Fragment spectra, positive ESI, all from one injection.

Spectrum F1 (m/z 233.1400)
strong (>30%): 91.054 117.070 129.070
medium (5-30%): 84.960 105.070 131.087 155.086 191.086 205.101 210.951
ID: Formula: undetermined. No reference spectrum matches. Eluted at 4.7 min.

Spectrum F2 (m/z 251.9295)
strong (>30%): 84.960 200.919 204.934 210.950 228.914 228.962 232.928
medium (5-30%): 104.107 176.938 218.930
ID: Likely inorganic or metal-containing ion. Eluted at 8.5 min.

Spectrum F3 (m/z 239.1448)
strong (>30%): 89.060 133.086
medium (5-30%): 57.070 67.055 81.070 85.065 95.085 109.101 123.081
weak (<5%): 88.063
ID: Fragments with one fitting formula: 123.081 C8H11O+, 109.101 C8H13+, 95.085 C7H11+, 85.065 C5H9O+, 81.070 C6H9+, 67.055 C5H7+, 57.070 C4H9+. Formula: undetermined. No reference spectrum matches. Eluted at 4.0 min.

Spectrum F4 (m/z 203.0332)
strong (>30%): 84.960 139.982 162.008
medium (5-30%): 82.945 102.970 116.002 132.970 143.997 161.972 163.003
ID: Probably not a sample metabolite as such: calcium adduct ion, CaC5H11N2O4+. Eluted at 3.8 min.

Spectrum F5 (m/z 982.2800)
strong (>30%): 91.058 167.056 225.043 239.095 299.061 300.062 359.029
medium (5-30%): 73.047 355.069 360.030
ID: Likely siloxane background ion. Eluted at 6.8 min.

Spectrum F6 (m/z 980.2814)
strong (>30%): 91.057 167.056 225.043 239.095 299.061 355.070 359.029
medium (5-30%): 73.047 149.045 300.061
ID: Likely siloxane background ion. Eluted at 6.3 min.

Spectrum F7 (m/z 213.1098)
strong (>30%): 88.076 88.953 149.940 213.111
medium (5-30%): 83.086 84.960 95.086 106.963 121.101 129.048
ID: Ion formula probably C9H18NaO4+. This spectrum alone may not be enough to confirm it. Some main peaks are unassigned, so the spectrum may be mixed. Eluted at 4.8 min.

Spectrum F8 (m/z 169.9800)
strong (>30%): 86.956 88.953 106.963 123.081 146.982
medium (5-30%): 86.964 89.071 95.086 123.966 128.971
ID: Likely inorganic or metal-containing ion. Eluted at 8.1 min.

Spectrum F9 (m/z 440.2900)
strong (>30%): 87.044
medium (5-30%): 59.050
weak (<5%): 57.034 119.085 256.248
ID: Fragments with one fitting formula: 87.044 C4H7O2+, 59.050 C3H7O+. Ranked ion formulas (unconfirmed): C26H38N3O3+ (score 0.11, explains 74%). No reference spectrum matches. Eluted at 4.8 min.

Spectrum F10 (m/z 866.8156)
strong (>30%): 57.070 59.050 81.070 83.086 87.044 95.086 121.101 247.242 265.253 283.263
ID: Ion formula probably C54H108NO6+. Eluted at 6.3 min.
Peaks:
  283.263: C18H35O2+
  265.253: C18H33O+
  247.242: C18H31+
  121.101: C9H13+
  95.086: C7H11+
  87.044: C4H7O2+
  83.086: C6H11+
  81.070: C6H9+
  59.050: C3H7O+
  57.070: C4H9+

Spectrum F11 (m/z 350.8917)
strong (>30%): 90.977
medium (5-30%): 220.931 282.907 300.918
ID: Likely inorganic or metal-containing ion. Eluted at 0.6 min.

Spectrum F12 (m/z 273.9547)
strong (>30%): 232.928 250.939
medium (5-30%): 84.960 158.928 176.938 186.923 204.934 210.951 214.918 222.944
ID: Likely inorganic or metal-containing ion. Eluted at 8.2 min.

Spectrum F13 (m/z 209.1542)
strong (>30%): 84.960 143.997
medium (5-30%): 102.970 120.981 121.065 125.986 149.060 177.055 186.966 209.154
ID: Ion formula probably C13H21O2+. This scan alone may not settle the call. Some main peaks are unassigned, so the spectrum may be mixed. Eluted at 0.7 min.

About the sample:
Acquired on: Q Exactive
Run type: blank
Method: C18 positive ESI, Q Exactive
Data set: Amerindians UrbanizationGradient
